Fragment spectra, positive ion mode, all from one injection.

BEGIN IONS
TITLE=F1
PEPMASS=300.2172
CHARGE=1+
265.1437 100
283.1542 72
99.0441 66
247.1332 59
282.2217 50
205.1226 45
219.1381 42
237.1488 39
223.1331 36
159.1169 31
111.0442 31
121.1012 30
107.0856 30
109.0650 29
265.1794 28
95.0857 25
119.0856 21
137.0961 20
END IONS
Tentative composition C16H30NO4+. This scan alone may not settle the call. Eluted at 426 s.
Peaks:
- 95.0857: C7H11+
- 99.0441: C5H7O2+
- 107.0856: C8H11+
- 109.0650: C7H9O+
- 111.0442: C6H7O2+
- 119.0856: C9H11+
- 121.1012: C9H13+
- 137.0961: C9H13O+
- 159.1169: C12H15+
- 205.1226: C13H17O2+ loss of C3H13NO2
- 219.1381: C14H19O2+ loss of C2H11NO2
- 223.1331: C13H19O3+ loss of C3H11NO
- 237.1488: C14H21O3+ loss of C2H9NO
- 265.1794: C16H25O3+ loss of H2O + NH3

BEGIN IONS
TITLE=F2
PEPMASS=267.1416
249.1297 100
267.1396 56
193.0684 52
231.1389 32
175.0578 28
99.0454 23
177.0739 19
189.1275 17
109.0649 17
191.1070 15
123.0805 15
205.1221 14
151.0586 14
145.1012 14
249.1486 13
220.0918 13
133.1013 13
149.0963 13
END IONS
Low-mass fragments fit 149.0963 C10H13O+, 145.1012 C11H13+, 133.1013 C10H13+, 123.0805 C8H11O+, 109.0649 C7H9O+. Eluted at 427 s.

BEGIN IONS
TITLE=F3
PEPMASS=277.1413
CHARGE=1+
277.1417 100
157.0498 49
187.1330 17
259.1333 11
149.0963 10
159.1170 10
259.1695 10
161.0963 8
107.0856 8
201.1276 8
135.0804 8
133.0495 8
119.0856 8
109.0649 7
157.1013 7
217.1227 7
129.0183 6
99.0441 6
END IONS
Ion C14H22NaO4+, likely [M+Na]+ of C14H22O4; structure open. This scan alone may not settle the call. Eluted at 427 s.
Peaks:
- 99.0441: C5H7O2+
- 107.0856: C8H11+
- 109.0649: C7H9O+
- 119.0856: C9H11+
- 129.0183: C5H5O4+
- 133.0495: C5H9O4+
- 135.0804: C9H11O+
- 149.0963: C10H13O+
- 157.0498: C7H9O4+
- 157.1013: C12H13+
- 159.1170: C12H15+
- 161.0963: C11H13O+
- 187.1330: C10H19O3+ loss of C4H3NaO
- 201.1276: C14H17O+ loss of H5NaO3
- 217.1227: C14H17O2+ loss of H5NaO2
- 277.1417: C14H22NaO4+ (precursor)

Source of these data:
Source given for the study: environmental samples
Acquired on: Q Exactive
Study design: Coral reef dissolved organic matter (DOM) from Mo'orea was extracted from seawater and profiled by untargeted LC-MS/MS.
Run details: material: seawater DOM (PPL extract); method: Q Exactive LC-MS/MS, PPL extract; setting: coral reef, Mo'orea
Project: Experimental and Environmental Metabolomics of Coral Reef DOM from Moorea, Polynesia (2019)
